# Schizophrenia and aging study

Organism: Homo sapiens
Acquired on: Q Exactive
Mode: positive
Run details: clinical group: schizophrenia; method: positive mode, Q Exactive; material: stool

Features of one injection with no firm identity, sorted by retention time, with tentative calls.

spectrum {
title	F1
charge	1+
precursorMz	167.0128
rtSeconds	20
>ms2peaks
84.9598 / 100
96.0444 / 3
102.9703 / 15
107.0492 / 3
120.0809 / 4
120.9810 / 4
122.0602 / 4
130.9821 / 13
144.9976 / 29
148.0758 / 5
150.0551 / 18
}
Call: Likely inorganic or metal-containing ion. A better scan would help confirm this.

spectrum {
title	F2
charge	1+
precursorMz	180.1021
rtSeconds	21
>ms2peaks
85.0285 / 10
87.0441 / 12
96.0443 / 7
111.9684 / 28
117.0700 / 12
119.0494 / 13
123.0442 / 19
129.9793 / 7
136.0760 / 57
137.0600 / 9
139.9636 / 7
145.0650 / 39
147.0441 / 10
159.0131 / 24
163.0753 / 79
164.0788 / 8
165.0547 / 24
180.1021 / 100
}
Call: Tentatively Salsolinol, CC1NCCc2cc(O)c(O)cc21 or a related isomer (C10H13NO2, [M+H]+).
Peak formulas, by exact mass: 85.0285: C4H5O2+ loss of C6H9N | 87.0441: C4H7O2+ loss of C6H7N | 96.0443: C5H6NO+ loss of C5H8O | 117.0700: C9H9+ loss of CH5NO2 | 119.0494: C8H7O+ loss of C2H7NO | 123.0442: C7H7O2+ loss of C3H7N | 136.0760: C8H10NO+ loss of C2H4O | 137.0600: C8H9O2+ loss of C2H5N | 145.0650: C10H9O+ loss of H2O + NH3 | 163.0753: C10H11O2+ loss of NH3 | 180.1021: C10H14NO2+ (precursor)
Ranked candidates for C10H13NO2 [M+H]+: Salsolinol, CC1NCCc2cc(O)c(O)cc21 (0.26) | ADTN, NC1CCc2cc(O)c(O)cc2C1 (0.05) | something else (0.69)

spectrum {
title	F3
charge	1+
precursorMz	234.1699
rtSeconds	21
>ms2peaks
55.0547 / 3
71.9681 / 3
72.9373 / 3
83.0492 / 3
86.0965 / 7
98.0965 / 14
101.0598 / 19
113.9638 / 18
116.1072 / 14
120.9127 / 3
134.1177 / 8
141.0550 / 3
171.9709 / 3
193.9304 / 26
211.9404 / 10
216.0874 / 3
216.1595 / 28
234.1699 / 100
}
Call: Ion C11H24NO4+, likely [M+H]+ of C11H23NO4; structure open.
Peak formulas, by exact mass: 55.0547: C4H7+ | 83.0492: C5H7O+ | 86.0965: C5H12N+ | 98.0965: C6H12N+ | 101.0598: C5H9O2+ | 116.1072: C6H14NO+ | 134.1177: C6H16NO2+ | 216.1595: C11H22NO3+ loss of H2O | 234.1699: C11H24NO4+ (precursor)

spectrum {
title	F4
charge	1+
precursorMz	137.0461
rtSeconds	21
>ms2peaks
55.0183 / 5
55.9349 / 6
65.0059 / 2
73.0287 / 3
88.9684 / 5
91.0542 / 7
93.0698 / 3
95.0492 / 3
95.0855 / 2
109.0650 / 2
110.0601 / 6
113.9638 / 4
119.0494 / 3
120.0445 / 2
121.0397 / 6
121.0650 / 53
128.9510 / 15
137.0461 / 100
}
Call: Best ion formula, uncertain: C5H5N4O+.

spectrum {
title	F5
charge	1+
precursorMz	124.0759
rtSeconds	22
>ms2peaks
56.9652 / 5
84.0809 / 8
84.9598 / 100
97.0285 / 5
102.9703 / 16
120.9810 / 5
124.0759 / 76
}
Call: Ion formula C7H10NO+; adduct and structure open. A better scan would help confirm this. Some main peaks are unassigned, so the spectrum may be mixed.

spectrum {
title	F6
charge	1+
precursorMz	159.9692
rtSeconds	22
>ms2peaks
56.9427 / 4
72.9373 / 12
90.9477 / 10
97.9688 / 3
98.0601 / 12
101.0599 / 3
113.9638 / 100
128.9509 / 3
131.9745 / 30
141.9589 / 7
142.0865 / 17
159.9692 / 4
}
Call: Likely inorganic or metal-containing ion.

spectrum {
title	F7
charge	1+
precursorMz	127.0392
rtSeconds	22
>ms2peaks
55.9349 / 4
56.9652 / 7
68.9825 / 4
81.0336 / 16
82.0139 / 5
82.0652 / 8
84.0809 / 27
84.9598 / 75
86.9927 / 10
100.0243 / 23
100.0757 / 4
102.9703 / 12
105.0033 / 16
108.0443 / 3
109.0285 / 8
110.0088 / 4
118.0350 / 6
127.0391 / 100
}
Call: Losses from the precursor: H2O to 109.0285, CH2O2 to 81.0336. Low-mass fragments fit 109.0285 C6H5O2+, 81.0336 C5H5O+.

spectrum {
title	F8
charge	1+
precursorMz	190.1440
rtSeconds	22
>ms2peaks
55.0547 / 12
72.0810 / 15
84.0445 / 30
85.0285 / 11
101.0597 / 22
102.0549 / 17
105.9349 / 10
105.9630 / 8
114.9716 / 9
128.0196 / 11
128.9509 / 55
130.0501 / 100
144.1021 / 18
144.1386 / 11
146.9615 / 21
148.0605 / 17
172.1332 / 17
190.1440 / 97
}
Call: Ion C9H20NO3+, likely [M+H]+ of C9H19NO3; structure open.

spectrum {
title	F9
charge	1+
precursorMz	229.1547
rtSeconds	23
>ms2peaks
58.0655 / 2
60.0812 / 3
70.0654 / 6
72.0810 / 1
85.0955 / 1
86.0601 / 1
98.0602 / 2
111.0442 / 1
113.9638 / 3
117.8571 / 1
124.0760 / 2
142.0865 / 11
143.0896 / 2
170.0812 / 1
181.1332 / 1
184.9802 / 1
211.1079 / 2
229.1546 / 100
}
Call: Ion C11H21N2O3+, likely [M+H]+ of C11H20N2O3; structure open.
Peak formulas, by exact mass: 58.0655: C3H8N+ | 60.0812: C3H10N+ | 70.0654: C4H8N+ | 72.0810: C4H10N+ | 86.0601: C4H8NO+ | 98.0602: C5H8NO+ | 111.0442: C6H7O2+ | 124.0760: C7H10NO+ | 142.0865: C7H12NO2+ loss of C4H9NO | 170.0812: C8H12NO3+ loss of C3H9N | 181.1332: C10H17N2O+ loss of CH4O2 | 229.1546: C11H21N2O3+ (precursor)

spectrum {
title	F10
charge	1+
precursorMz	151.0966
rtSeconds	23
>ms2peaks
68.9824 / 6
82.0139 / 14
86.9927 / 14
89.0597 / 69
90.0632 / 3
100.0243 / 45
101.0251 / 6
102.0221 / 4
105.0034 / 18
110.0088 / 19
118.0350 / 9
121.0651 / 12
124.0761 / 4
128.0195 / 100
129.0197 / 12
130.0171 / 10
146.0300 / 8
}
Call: Ion formula C6H15O4+; adduct and structure open. Some main peaks are unassigned, so the spectrum may be mixed.

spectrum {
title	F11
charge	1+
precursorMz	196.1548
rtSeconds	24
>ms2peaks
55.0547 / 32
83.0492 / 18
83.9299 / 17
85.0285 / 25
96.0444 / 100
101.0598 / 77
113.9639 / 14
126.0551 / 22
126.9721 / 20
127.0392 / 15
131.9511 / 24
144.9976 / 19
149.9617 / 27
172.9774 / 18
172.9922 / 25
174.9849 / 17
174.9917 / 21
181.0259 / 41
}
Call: Best ion formula, uncertain: C8H22NO4+. This spectrum alone may not be enough to confirm it. Some main peaks are unassigned, so the spectrum may be mixed.

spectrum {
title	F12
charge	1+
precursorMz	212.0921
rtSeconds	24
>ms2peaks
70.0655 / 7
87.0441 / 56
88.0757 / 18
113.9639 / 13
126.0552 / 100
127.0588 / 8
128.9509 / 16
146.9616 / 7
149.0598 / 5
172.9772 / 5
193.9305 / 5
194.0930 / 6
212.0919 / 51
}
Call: Ion C10H14NO4+, likely [M+H]+ of C10H13NO4; structure open.
Peak formulas, by exact mass: 70.0655: C4H8N+ | 87.0441: C4H7O2+ | 88.0757: C4H10NO+ | 126.0552: C6H8NO2+ loss of C4H6O2 | 149.0598: C9H9O2+ loss of CH5NO2 | 212.0919: C10H14NO4+ (precursor)
Ranked candidates for C10H13NO4 [M+H]+: 4-(3-hydroxy-2-methyl-4-oxo-1-pyridinyl)butanoic acid, Cc1c(O)c(=O)ccn1CCCC(=O)O (0.18) | 4-[5-hydroxy-2-(hydroxymethyl)pyridin-1-ium-1-yl]butanoate, O=C([O-])CCC[n+]1cc(O)ccc1CO (0.04) | something else (0.78)

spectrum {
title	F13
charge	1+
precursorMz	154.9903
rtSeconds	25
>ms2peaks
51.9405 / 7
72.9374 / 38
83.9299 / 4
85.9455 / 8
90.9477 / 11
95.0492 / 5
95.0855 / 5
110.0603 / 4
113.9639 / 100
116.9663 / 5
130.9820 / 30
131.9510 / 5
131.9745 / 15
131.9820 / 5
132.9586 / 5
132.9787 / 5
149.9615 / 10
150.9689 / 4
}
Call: Likely inorganic or metal-containing ion.

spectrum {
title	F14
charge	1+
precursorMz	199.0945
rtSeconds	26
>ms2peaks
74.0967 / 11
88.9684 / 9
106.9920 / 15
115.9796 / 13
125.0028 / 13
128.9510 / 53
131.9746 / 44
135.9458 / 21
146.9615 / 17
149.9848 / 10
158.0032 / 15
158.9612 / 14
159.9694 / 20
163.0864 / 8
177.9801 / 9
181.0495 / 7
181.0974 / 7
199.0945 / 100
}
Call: Not annotated.

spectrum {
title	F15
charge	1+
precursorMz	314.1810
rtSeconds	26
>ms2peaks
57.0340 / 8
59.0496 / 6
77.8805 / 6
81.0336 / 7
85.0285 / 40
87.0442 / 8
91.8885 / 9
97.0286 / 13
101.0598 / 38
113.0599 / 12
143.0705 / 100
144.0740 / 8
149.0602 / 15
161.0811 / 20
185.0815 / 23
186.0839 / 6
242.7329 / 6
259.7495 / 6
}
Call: Ion C12H28NO8+, likely [M+NH4]+ of C12H24O8; structure open.
Peak formulas, by exact mass: 57.0340: C3H5O+ | 59.0496: C3H7O+ | 81.0336: C5H5O+ | 85.0285: C4H5O2+ | 87.0442: C4H7O2+ | 97.0286: C5H5O2+ | 101.0598: C5H9O2+ | 113.0599: C6H9O2+ | 143.0705: C7H11O3+ | 149.0602: C9H9O2+ | 161.0811: C7H13O4+ | 185.0815: C9H13O4+
